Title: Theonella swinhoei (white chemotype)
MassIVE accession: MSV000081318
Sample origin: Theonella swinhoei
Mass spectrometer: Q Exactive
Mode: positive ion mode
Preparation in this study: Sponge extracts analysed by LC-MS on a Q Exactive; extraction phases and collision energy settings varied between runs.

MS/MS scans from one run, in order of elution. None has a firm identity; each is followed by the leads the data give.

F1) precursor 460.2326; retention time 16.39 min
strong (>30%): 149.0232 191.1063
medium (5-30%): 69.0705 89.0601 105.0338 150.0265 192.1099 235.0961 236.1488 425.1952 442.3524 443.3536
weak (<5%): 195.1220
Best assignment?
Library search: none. Formula: undetermined. By mass alone: 89.0601 C4H9O2+, 69.0705 C5H9+.

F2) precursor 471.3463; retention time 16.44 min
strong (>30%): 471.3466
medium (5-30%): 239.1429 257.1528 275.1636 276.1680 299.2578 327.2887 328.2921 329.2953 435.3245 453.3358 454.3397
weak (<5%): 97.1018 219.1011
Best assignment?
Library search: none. Formula: undetermined. By mass alone: 97.1018 C7H13+.

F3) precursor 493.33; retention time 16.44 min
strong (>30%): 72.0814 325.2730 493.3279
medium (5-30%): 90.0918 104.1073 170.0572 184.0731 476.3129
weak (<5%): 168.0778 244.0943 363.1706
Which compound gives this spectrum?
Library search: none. Formula: undetermined. By mass alone: 104.1073 C5H14NO+, 90.0918 C4H12NO+, 72.0814 C4H10N+. Commonly read as 104.1073 (choline), though other structures fit.

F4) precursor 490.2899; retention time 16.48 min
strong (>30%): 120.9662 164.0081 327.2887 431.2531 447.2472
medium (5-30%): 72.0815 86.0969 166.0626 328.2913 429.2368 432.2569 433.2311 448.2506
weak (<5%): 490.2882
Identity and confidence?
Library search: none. Formula: undetermined. By mass alone: 86.0969 C5H12N+, 72.0815 C4H10N+.

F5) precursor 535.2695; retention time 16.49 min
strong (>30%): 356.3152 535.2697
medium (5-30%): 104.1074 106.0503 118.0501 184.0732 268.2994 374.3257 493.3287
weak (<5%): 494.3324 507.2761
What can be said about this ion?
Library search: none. Formula: undetermined. By mass alone: 118.0501 C4H8NO3+, 106.0503 C3H8NO3+, 104.1074 C5H14NO+.

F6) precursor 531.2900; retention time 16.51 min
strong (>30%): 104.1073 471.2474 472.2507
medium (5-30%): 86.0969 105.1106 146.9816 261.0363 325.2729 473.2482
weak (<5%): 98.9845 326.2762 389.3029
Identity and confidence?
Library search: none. Formula: undetermined. By mass alone: 104.1073 C5H14NO+, 86.0969 C5H12N+. Commonly read as 104.1073 (choline), though other structures fit.

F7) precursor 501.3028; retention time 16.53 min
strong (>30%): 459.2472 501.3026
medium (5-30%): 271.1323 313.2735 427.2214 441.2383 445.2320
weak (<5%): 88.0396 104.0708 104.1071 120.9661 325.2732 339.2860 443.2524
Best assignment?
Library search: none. Formula: undetermined. By mass alone: 104.1071 C5H14NO+, 104.0708 C4H10NO2+, 88.0396 C3H6NO2+.

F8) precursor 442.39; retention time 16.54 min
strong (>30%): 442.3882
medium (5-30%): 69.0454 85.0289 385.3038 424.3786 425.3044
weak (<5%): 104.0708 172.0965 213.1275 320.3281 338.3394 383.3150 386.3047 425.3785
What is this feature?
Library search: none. Formula: undetermined. By mass alone: 104.0708 C4H10NO2+, 85.0289 C4H5O2+, 69.0454 C3H5N2+.
